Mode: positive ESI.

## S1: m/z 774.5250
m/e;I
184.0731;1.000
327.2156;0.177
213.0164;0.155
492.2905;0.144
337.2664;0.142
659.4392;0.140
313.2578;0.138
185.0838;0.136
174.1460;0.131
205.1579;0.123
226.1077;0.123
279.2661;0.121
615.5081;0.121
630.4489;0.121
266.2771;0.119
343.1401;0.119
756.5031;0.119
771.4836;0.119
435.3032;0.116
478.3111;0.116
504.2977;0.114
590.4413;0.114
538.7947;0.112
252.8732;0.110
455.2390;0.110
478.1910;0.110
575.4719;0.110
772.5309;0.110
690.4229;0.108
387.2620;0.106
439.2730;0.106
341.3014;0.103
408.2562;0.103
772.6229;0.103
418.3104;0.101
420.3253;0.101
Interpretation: A weak lead: PS 35:2, C41H76NO10P, [M+H]+. (p = 0.57). tR 8.9 min.
Assigned peaks: 185.0838 = C12H11NO+• | 205.1579 = C14H21O+ | 213.0164 = C5H10O7P+ | 226.1077 = C11H16NO4+ | 327.2156 = C18H31O5+ | 435.3032 = C26H44O3P+ | 455.2390 = C20H40O9P+ | 492.2905 = C20H47NO10P+ | 590.4413 = C35H60NO6+ loss of C6H17O4P | 615.5081 = C36H72O5P+ loss of C5H5NO5 | 630.4489 = C34H65NO7P+ loss of C7H12O3

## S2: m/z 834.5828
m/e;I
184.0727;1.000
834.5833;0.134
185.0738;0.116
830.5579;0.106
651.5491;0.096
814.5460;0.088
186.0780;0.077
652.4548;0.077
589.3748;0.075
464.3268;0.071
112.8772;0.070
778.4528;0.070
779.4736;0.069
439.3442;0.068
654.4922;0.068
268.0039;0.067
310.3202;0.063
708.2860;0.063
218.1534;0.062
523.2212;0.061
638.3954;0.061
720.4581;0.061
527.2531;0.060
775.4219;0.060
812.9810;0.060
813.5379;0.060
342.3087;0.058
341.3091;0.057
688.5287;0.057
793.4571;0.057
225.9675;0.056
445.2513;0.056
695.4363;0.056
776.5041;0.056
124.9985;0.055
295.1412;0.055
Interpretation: A weak lead: PC 36:2;O3, C44H84NO11P, [M+H]+. (p = 0.57). tR 8.9 min.
Assigned peaks: 218.1534 = C14H20NO+ | 651.5491 = C40H76O4P+ loss of C4H9NO7 | 652.4548 = C33H67NO9P+ loss of C11H18O2 | 654.4922 = C37H68NO8+ loss of C7H17O3P | 688.5287 = C38H75NO7P+ loss of C6H10O4 | 776.5041 = C40H75NO11P+ loss of C4H10 | 834.5833 = precursor

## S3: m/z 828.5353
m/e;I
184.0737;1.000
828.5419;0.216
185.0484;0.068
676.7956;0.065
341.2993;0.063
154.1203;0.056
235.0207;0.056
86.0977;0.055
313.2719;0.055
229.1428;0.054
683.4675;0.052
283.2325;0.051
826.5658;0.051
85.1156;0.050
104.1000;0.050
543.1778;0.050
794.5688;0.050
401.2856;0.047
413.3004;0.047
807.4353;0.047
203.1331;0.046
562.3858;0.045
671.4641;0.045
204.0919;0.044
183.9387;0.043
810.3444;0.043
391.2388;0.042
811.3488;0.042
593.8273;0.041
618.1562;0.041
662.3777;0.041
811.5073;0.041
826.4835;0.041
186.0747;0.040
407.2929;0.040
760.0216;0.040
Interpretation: Likely formula C44H78NO11P ([M+H]+, ion C44H79NO11P+). Likely class: Glycerophospholipids. (p = 0.74). tR 8.9 min.
Chance of each structure for C44H78NO11P [M+H]+: CCCCCC=CCC1C(=CC2OC2CCCC(=O)OC(COC(=O)CCCCCCCCCCCCCCC)COP(=O)([O-])OCC[N+](C)(C)C)C(=O)CC1O 0.38 | CCC=CCC(O)C=CC1C2CC(OO2)C1CC=CCCCC(=O)OC(COC(=O)CCCCCCCCCCCCCCC)COP(=O)([O-])OCC[N+](C)(C)C 0.05 | none of these 0.57
Assigned peaks: 229.1428 = C12H21O4+ | 235.0207 = C4H12O9P+ | 313.2719 = C19H37O3+ | 391.2388 = C23H36O3P+ | 401.2856 = C29H37O+ | 413.3004 = C20H46O6P+ | 562.3858 = C29H57NO7P+ | 671.4641 = C37H68O8P+ loss of C7H11NO3 | 811.5073 = C44H76O11P+ loss of NH3 | 828.5419 = precursor

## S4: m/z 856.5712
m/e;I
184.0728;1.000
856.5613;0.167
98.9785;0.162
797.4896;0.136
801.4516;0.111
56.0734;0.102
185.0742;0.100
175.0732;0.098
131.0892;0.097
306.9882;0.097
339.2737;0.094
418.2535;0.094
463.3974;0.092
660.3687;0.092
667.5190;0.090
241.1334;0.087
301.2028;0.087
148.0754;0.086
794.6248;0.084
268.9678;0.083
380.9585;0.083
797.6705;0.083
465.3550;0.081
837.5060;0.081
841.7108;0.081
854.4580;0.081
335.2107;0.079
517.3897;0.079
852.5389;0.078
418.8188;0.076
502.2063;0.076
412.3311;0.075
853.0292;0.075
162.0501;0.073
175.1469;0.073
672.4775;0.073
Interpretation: Ion formula probably C46H83NO11P+. (p = 0.57). tR 8.9 min.
Assigned peaks: 148.0754 = C9H10NO+ | 268.9678 = C6H6O10P+ | 418.2535 = C31H32N+ | 463.3974 = C26H55O6+ | 465.3550 = C28H49O5+ | 517.3897 = C32H53O5+ | 667.5190 = C43H72O3P+ loss of C3H11NO8 | 672.4775 = C33H71NO10P+ loss of C13H12O | 856.5613 = precursor

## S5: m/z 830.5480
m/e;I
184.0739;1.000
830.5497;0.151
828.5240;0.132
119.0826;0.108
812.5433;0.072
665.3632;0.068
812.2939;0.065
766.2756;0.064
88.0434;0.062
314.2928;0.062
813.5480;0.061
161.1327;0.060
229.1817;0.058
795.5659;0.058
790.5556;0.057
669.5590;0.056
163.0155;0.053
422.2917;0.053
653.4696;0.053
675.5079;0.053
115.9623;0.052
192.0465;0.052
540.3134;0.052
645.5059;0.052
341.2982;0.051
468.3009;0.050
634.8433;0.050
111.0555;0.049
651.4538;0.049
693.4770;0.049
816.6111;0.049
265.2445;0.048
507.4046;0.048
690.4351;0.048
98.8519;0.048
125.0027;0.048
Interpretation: A weak lead: PC 36:4;O3, C44H80NO11P, [M+H]+. This scan alone may not settle the call. (p = 0.67). tR 8.9 min.
Assigned peaks: 161.1327 = C12H17+ | 163.0155 = C5H8O4P+ | 422.2917 = C24H40NO5+ | 507.4046 = C31H55O5+ | 645.5059 = C40H69O6+ loss of C4H12NO5P | 651.4538 = C41H64O4P+ loss of C3H17NO7 | 653.4696 = C41H66O4P+ loss of C3H15NO7 | 669.5590 = C40H78O5P+ loss of C4H3NO6 | 690.4351 = C35H65NO10P+ loss of C9H16O | 812.5433 = C44H79NO10P+ loss of H2O | 830.5497 = precursor

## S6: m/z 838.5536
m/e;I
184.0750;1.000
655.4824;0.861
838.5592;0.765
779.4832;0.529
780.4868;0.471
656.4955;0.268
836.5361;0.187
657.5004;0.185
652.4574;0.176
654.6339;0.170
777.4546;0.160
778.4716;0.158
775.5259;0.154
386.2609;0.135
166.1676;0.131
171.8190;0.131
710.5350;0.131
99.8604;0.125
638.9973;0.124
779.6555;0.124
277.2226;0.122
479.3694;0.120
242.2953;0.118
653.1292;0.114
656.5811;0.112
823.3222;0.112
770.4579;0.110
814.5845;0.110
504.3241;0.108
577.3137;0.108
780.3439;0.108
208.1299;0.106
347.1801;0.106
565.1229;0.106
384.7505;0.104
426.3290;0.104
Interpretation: Ion formula probably C46H81NO10P+. This scan alone may not settle the call. (p = 0.80). tR 9.0 min.
Assigned peaks: 347.1801 = C27H23+ | 504.3241 = C29H47NO4P+ | 577.3137 = C28H50O10P+ | 652.4574 = C33H67NO9P+ loss of C13H14O | 655.4824 = C41H68O4P+ loss of C5H13NO6 | 657.5004 = C41H70O4P+ loss of C5H11NO6 | 775.5259 = C45H76O8P+ loss of CH5NO2 | 779.4832 = C43H72O10P+ loss of C3H9N | 838.5592 = precursor

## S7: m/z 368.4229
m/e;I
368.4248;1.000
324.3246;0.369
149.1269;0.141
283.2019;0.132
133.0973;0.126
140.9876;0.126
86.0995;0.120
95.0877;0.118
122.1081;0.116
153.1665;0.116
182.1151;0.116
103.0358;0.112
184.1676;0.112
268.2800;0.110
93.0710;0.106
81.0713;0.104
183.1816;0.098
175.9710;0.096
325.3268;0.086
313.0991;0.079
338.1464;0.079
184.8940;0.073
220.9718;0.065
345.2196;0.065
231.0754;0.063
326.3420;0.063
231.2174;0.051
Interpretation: Ion formula probably C25H54N+. This scan alone may not settle the call. Much of the strong signal is not assigned to this ion. tR 9.1 min.

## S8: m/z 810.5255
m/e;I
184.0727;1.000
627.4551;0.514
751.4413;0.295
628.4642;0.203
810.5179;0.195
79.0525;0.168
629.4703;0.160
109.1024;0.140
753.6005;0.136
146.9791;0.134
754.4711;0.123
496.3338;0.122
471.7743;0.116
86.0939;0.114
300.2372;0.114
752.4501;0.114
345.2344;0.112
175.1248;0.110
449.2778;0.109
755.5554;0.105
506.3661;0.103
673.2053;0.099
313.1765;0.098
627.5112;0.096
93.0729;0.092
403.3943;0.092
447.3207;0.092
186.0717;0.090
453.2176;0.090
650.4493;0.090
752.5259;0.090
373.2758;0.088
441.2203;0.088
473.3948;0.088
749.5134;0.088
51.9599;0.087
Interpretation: Ion formula probably C44H77NO10P+. Likely class: Glycerophospholipids. (p = 0.78). tR 9.3 min.
Chance of each structure: CCCCCC=CCC1C(=CC2OC2CCCC(=O)OC(COC(=O)CCCCCCCCCCCCCCC)COP(=O)([O-])OCC[N+](C)(C)C)C(=O)CC1O as [M+H-H2O]+ 0.19 | CCCCCC=CCC1C=CC(=O)C1=CC1OC1CCCC(=O)OC(COC(=O)CCCCCCCCCCCCCCC)COP(=O)([O-])OCC[N+](C)(C)C as [M+H]+ 0.04 | none of these 0.77
Assigned peaks: 146.9791 = C3HNO6+• | 313.1765 = C13H30O6P+ | 403.3943 = C28H51O+ | 447.3207 = C24H48O5P+ | 449.2778 = C25H39NO6+• | 496.3338 = C28H49O5P+• | 627.4551 = C39H64O4P+ loss of C5H13NO6 | 627.5112 = C37H72O5P+ loss of C7H5NO5 | 629.4703 = C39H66O4P+ loss of C5H11NO6 | 749.5134 = C43H74O8P+ loss of CH3NO2 | 752.4501 = C40H67NO10P+ loss of C4H10 | 752.5259 = C42H75NO8P+ loss of C2H2O2

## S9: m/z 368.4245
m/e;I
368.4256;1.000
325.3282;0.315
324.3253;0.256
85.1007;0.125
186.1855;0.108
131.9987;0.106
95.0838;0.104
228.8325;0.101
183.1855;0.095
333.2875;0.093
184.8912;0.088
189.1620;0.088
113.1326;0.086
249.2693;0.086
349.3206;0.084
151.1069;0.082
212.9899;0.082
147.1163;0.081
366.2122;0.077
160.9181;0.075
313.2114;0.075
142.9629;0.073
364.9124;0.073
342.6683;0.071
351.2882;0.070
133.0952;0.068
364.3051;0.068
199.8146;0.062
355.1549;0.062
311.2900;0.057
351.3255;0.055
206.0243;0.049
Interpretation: Ion formula probably C25H54N+. tR 9.6 min.

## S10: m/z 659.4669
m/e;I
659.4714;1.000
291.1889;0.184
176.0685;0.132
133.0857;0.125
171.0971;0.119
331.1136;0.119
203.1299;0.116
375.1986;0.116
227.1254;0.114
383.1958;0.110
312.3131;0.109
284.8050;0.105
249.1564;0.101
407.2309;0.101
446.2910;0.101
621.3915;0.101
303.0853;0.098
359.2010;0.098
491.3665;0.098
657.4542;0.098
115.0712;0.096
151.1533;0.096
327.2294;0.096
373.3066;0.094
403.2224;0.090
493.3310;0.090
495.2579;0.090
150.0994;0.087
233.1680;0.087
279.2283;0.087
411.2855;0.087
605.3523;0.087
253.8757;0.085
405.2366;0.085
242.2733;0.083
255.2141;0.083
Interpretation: Ion formula probably C34H68NaO10+. Another ion of the same compound would help confirm this. tR 9.6 min.

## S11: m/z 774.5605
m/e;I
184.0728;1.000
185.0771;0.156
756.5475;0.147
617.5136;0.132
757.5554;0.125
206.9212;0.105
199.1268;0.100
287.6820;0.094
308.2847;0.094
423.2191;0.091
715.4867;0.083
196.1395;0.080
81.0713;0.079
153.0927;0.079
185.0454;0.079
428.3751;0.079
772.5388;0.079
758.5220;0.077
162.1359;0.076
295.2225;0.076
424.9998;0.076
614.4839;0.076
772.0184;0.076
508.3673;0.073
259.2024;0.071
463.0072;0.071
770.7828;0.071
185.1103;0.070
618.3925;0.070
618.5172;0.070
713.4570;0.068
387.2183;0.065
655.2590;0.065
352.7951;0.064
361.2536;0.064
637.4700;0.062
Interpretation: A weak lead: PC 34:2;O, C42H80NO9P, [M+H]+. (p = 0.57). tR 9.6 min.
Assigned peaks: 185.0454 = C8H9O5+ | 361.2536 = C26H33O+ | 387.2183 = C23H31O5+ | 428.3751 = C25H50NO4+ | 617.5136 = C39H69O5+ loss of C3H12NO4P | 715.4867 = C39H72O9P+ loss of C3H9N

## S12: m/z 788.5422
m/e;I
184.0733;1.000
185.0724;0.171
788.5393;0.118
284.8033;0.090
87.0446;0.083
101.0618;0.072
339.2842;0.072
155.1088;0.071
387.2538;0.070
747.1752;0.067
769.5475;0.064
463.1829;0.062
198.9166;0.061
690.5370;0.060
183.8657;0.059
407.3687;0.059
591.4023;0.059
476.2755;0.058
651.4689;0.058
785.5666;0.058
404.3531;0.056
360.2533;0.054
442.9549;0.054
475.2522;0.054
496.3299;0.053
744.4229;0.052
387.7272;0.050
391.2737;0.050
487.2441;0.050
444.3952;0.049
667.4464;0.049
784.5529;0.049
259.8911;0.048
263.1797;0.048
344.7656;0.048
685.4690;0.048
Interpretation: Ion formula probably C42H79NO10P+. (p = 0.88). tR 9.7 min.
Assigned peaks: 87.0446 = C4H7O2+ | 263.1797 = C20H23+ | 360.2533 = C22H34NO3+ | 387.2538 = C24H35O4+ | 404.3531 = C26H46NO2+ | 407.3687 = C30H47+ | 476.2755 = C23H43NO7P+ | 487.2441 = C24H40O8P+ | 591.4023 = C31H60O8P+ loss of C11H19NO2 | 788.5393 = precursor

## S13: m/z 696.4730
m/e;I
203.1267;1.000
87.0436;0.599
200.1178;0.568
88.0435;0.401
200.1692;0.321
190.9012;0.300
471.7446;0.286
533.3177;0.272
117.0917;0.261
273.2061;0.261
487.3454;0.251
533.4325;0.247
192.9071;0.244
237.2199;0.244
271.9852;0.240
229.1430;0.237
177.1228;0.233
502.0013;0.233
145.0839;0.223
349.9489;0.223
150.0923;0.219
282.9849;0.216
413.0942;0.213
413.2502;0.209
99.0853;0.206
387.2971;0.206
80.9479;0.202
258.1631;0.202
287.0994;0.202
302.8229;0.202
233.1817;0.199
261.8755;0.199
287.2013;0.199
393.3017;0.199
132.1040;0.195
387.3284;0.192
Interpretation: Fragments with one fitting formula: 150.0923 C9H12NO+, 117.0917 C6H13O2+, 87.0436 C4H7O2+. tR 9.9 min.

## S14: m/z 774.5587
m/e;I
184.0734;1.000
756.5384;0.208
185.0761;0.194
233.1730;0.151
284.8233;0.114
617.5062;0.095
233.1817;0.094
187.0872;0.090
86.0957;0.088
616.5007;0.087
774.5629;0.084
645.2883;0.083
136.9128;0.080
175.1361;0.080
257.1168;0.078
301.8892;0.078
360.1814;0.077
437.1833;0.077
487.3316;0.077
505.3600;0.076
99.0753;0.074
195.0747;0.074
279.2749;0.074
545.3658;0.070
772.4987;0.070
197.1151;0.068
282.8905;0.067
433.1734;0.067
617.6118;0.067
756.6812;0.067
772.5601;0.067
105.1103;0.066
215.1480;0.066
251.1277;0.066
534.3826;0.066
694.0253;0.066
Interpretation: A weak lead: PC 34:2;O, C42H80NO9P, [M+H]+. This scan alone may not settle the call. (p = 0.67). tR 10.0 min.
Assigned peaks: 86.0957 = C5H12N+ | 251.1277 = C14H19O4+ | 257.1168 = C16H17O3+ | 360.1814 = C20H26NO5+ | 617.5062 = C39H70O3P+ loss of C3H11NO6

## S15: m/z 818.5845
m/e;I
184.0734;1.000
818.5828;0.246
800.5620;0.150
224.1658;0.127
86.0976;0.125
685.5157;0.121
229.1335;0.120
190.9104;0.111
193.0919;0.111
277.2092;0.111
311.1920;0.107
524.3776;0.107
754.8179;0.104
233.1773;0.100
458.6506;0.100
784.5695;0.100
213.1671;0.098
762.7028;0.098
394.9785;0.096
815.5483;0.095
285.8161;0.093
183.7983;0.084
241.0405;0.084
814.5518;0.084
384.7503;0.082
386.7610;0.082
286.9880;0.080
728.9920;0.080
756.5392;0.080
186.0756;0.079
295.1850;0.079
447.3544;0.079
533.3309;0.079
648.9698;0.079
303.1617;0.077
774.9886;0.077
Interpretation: A weak lead: PC 36:2;O2, C44H84NO10P, [M+H]+. This scan alone may not settle the call. (p = 0.69). tR 10.2 min.
Assigned peaks: 224.1658 = C13H22NO2+ | 233.1773 = C15H23NO+• | 685.5157 = C39H74O7P+ loss of C5H11NO3 | 818.5828 = precursor

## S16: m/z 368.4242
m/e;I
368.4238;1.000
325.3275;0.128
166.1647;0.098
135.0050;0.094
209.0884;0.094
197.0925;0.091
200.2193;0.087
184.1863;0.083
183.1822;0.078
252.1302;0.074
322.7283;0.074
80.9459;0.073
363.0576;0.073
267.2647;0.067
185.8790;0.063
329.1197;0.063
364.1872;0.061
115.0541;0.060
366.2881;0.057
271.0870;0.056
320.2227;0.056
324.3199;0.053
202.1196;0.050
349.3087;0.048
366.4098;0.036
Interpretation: Ion formula probably C25H54N+. This scan alone may not settle the call. tR 10.6 min.

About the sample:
Sample origin: Mus musculus
MS platform: maXis
Sample: sex: female; genotype: specific pathogen free; health: healthy; method: extraction ethanol-water (9:1); C18 positive ESI; extract: ethanol-water (9:1)
Title: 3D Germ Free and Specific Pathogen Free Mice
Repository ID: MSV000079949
